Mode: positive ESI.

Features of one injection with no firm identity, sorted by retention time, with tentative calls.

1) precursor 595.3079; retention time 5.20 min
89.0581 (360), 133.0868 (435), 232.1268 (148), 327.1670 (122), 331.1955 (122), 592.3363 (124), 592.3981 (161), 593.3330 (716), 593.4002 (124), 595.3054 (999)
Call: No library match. No formula scored well. Small ions: 133.0868 C6H13O3+. Often a marker: 133.0868 (polyethylene glycol unit); isomers are possible.

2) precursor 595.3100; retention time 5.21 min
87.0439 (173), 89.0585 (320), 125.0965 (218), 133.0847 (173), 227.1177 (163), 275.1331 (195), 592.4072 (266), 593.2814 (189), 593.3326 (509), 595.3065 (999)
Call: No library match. No formula scored well. Small ions: 125.0965 C8H13O+, 87.0439 C4H7O2+.

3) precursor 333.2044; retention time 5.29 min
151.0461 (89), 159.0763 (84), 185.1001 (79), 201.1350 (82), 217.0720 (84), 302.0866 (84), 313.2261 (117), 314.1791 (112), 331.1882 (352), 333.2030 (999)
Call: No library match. No formula scored well.

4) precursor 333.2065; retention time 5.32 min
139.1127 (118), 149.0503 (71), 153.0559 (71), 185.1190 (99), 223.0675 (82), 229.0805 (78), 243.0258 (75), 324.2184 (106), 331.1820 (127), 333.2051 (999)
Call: Best ion formula, uncertain: C20H29O4+. A better scan would help confirm this.

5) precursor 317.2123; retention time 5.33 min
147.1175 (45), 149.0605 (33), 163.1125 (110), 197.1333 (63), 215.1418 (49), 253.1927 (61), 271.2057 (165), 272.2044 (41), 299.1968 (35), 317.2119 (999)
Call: Likely formula C20H28O3 ([M+H]+, ion C20H29O3+).

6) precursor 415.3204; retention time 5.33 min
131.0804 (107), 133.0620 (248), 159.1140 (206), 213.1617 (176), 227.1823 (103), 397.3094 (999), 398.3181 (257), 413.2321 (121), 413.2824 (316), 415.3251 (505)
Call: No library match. No formula scored well. Losses from the precursor: H2O to 397.3094.

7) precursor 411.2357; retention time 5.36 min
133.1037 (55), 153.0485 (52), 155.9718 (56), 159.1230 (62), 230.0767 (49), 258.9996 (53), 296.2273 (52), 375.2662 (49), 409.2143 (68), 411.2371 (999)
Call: Best ion formula, uncertain: C22H35O7+. A better scan would help confirm this.

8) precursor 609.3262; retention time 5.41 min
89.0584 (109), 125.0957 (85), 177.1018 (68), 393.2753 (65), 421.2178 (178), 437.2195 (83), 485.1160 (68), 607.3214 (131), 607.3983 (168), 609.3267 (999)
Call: Best ion formula, uncertain: C30H50NaO11+. This ion alone may not settle the call.

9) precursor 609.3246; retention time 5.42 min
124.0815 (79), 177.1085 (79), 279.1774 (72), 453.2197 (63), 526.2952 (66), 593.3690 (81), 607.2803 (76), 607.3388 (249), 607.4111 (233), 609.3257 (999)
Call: Best ion formula, uncertain: C30H50NaO11+. This ion alone may not settle the call.

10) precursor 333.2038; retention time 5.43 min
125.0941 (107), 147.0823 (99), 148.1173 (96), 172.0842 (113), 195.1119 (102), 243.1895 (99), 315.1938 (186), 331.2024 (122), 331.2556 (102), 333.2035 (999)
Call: Composition C18H30NaO4+; not identified further. This ion alone may not settle the call.

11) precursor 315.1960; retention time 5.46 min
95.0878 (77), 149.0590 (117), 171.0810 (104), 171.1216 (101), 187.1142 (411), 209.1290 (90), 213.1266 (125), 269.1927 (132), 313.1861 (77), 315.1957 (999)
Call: Composition C20H27O3+; not identified further.

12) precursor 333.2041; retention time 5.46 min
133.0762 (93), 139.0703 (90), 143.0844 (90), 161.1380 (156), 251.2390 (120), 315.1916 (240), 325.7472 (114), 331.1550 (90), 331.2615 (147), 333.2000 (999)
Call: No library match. No formula scored well. Small ions: 133.0762 C8H9N2+.

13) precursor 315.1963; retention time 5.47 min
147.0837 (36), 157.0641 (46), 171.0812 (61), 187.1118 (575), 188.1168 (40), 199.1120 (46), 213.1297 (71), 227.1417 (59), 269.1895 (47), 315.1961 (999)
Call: [M+H]+ of C20H26O3; a weak lead is CC(C)c1ccc2c(c1)C(=O)CC1C(C)(C(=O)O)CCCC21C or something close to it. A better scan would help confirm this. (p = 0.52).
Ranked candidates for C20H26O3 [M+H]+: CC(C)c1ccc2c(c1)C(=O)CC1C(C)(C(=O)O)CCCC21C, p=0.40; CC(C)c1ccc2c(c1)C(=O)C(O)C1C(C)(C=O)CCCC21C, p=0.05; other, p=0.55
Annotated peaks: m/z 157.0641 C11H9O+ (loss of C9H18O2); m/z 171.0812 C12H11O+ (loss of C8H16O2); m/z 187.1118 C13H15O+ (loss of C7H12O2); m/z 199.1120 C14H15O+ (loss of C6H12O2); m/z 269.1895 C19H25O+ (loss of CH2O2); m/z 315.1961 C20H27O3+ precursor

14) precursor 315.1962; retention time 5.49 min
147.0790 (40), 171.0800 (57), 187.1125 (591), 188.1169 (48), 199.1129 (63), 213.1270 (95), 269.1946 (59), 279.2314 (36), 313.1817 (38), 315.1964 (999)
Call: [M+H]+ of C20H26O3; a weak lead is CC(C)c1ccc2c(c1)C(=O)CC1C(C)(C(=O)O)CCCC21C or something close to it. A better scan would help confirm this. (p = 0.54).
Ranked candidates for C20H26O3 [M+H]+: CC(C)c1ccc2c(c1)C(=O)CC1C(C)(C(=O)O)CCCC21C, p=0.39; CC(C)c1ccc2c(c1)C(=O)C(O)C1C(C)(C=O)CCCC21C, p=0.06; other, p=0.55
Annotated peaks: m/z 171.0800 C12H11O+ (loss of C8H16O2); m/z 187.1125 C13H15O+ (loss of C7H12O2); m/z 199.1129 C14H15O+ (loss of C6H12O2); m/z 213.1270 C15H17O+ (loss of C5H10O2); m/z 315.1964 C20H27O3+ precursor

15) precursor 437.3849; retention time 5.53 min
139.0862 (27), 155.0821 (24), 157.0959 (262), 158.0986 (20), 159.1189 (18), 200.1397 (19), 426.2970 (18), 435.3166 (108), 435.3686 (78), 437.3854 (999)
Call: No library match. No formula scored well. Small ions: 155.0821 C7H11N2O2+.

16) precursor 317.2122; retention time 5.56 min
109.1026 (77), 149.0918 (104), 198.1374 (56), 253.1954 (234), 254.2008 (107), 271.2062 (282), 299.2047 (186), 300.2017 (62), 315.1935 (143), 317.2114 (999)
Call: Composition C20H29O3+; not identified further.

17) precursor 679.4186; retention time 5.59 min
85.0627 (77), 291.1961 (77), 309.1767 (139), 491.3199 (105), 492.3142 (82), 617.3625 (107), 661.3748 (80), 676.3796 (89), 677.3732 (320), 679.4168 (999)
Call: Best ion formula, uncertain: C39H60NaO8+. A better scan would help confirm this.

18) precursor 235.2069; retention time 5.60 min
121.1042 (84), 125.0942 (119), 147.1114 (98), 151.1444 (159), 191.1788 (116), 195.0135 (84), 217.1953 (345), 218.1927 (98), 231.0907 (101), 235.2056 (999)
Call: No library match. No formula scored well.

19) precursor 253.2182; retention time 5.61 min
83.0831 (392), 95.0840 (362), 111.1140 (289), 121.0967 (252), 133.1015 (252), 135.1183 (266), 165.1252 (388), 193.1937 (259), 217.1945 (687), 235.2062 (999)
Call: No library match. No formula scored well.

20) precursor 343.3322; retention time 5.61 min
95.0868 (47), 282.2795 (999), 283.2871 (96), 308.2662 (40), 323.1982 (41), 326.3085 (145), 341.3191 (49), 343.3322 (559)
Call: Likely formula C20H42N2O2 ([M+H]+, ion C20H43N2O2+). A better scan would help confirm this. (p = 0.73).
Ranked candidates for C20H42N2O2 [M+H]+: N-[2-(2-hydroxyethylamino)ethyl]hexadecanamide, CCCCCCCCCCCCCCCC(=O)NCCNCCO, p=0.16; N-(2-aminoethyl)-12-hydroxyoctadecanamide, CCCCCCC(O)CCCCCCCCCCC(=O)NCCN, p=0.04; 2-(hexadecanoylamino)-N,N-dimethylethanamine oxide, CCCCCCCCCCCCCCCC(=O)NCC[N+](C)(C)[O-], p=0.04; N-dodecyl-6-(2-hydroxyethylamino)hexanamide, CCCCCCCCCCCCNC(=O)CCCCCNCCO, p=0.03; other, p=0.73
Annotated peaks: m/z 282.2795 C18H36NO+ (loss of C2H7NO); m/z 343.3322 C20H43N2O2+ precursor

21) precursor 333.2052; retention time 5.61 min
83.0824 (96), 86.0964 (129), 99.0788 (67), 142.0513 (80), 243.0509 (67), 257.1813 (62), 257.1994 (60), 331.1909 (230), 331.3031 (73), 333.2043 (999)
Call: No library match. No formula scored well. Small ions: 86.0964 C5H12N+. Often a marker: 86.0964 (leucine or isoleucine immonium); isomers are possible.

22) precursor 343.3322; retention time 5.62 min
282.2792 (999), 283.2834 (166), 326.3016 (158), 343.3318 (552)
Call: Likely formula C20H42N2O2 ([M+H]+, ion C20H43N2O2+). A better scan would help confirm this. (p = 0.76).
Annotated peaks: m/z 282.2792 C18H36NO+ (loss of C2H7NO); m/z 343.3318 C20H43N2O2+ precursor

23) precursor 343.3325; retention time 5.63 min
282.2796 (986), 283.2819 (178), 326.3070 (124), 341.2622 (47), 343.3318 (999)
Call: Composition C20H43N2O2+; not identified further. A better scan would help confirm this. (p = 0.93).
Annotated peaks: m/z 282.2796 C18H36NO+ (loss of C2H7NO); m/z 326.3070 C20H40NO2+ (loss of NH3); m/z 343.3318 C20H43N2O2+ precursor

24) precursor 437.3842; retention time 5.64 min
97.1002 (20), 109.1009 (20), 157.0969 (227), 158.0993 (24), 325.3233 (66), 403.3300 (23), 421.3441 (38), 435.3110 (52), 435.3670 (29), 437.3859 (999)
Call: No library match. No formula scored well. Small ions: 109.1009 C8H13+.

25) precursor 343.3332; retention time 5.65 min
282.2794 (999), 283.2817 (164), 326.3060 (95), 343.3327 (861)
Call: Composition C20H43N2O2+; not identified further. A better scan would help confirm this. (p = 0.92).
Annotated peaks: m/z 282.2794 C18H36NO+ (loss of C2H7NO); m/z 326.3060 C20H40NO2+ (loss of NH3); m/z 343.3327 C20H43N2O2+ precursor

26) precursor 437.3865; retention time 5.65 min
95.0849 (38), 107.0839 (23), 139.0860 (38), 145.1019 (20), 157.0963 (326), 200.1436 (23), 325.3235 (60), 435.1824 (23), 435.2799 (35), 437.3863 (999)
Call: Best ion formula, uncertain: C28H50N2Na+.

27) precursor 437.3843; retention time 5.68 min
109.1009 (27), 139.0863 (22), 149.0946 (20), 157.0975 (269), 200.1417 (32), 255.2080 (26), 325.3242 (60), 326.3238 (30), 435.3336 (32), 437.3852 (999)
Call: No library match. Candidate ion formulas, none certain: C25H49N4O2+, score 0.11. Small ions: 157.0975 C7H13N2O2+, 109.1009 C8H13+.

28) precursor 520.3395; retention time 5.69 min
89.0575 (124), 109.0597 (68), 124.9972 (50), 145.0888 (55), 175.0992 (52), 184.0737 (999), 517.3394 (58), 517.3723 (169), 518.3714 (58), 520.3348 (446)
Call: Likely the lipid LPC 18:2 (C26H50NO7P, [M+H]+). (p = 0.74).
Annotated peaks: m/z 184.0737 C5H15NO4P+; m/z 520.3348 C26H51NO7P+ precursor

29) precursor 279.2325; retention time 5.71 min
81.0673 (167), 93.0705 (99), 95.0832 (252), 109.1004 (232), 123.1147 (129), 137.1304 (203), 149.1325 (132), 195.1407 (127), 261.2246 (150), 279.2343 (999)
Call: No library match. No formula scored well. Small ions: 149.1325 C11H17+, 93.0705 C7H9+.

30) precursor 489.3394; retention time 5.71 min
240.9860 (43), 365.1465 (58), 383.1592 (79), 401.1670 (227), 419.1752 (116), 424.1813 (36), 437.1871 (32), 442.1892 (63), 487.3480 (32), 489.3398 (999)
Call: Composition C24H50NaO8+; not identified further. This ion alone may not settle the call.

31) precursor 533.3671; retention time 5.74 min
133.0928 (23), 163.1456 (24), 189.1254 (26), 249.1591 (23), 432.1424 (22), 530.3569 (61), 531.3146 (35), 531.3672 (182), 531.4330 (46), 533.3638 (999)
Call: Best ion formula, uncertain: C26H54NaO9+. This ion alone may not settle the call.

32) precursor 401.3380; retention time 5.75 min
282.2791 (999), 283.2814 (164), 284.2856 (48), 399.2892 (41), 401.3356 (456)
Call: [M+H]+ of C22H44N2O4; a weak lead is CCCCCCCCCCCCCCCC(=O)NCCN(CCO)CC(=O)O or something close to it. Likely class: Carboxylic acids and derivatives. A better scan would help confirm this. (p = 0.61).
Ranked candidates for C22H44N2O4 [M+H]+: CCCCCCCCCCCCCCCC(=O)NCCN(CCO)CC(=O)O, p=0.61; other, p=0.39
Annotated peaks: m/z 282.2791 C18H36NO+ (loss of C4H9NO3); m/z 401.3356 C22H45N2O4+ precursor

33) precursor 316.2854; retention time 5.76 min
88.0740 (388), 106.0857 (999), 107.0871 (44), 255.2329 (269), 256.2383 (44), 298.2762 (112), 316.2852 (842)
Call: Likely formula C18H37NO3 ([M+H]+, ion C18H38NO3+). A better scan would help confirm this. (p = 0.76).
Ranked candidates for C18H37NO3 [M+H]+: N,N-bis(2-hydroxyethyl)tetradecanamide, CCCCCCCCCCCCCC(=O)N(CCO)CCO, p=0.25; other, p=0.75
Annotated peaks: m/z 106.0857 C4H12NO2+; m/z 255.2329 C16H31O2+ (loss of C2H7NO); m/z 316.2852 C18H38NO3+ precursor

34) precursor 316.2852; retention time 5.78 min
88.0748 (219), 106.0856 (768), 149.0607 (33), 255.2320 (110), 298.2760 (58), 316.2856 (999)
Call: [M+H]+ of C18H37NO3; a weak lead is N,N-bis(2-hydroxyethyl)tetradecanamide, CCCCCCCCCCCCCC(=O)N(CCO)CCO or something close to it. A better scan would help confirm this. (p = 0.62).
Ranked candidates for C18H37NO3 [M+H]+: N,N-bis(2-hydroxyethyl)tetradecanamide, CCCCCCCCCCCCCC(=O)N(CCO)CCO, p=0.62; other, p=0.38
Annotated peaks: m/z 88.0748 C4H10NO+; m/z 106.0856 C4H12NO2+; m/z 255.2320 C16H31O2+ (loss of C2H7NO); m/z 316.2856 C18H38NO3+ precursor
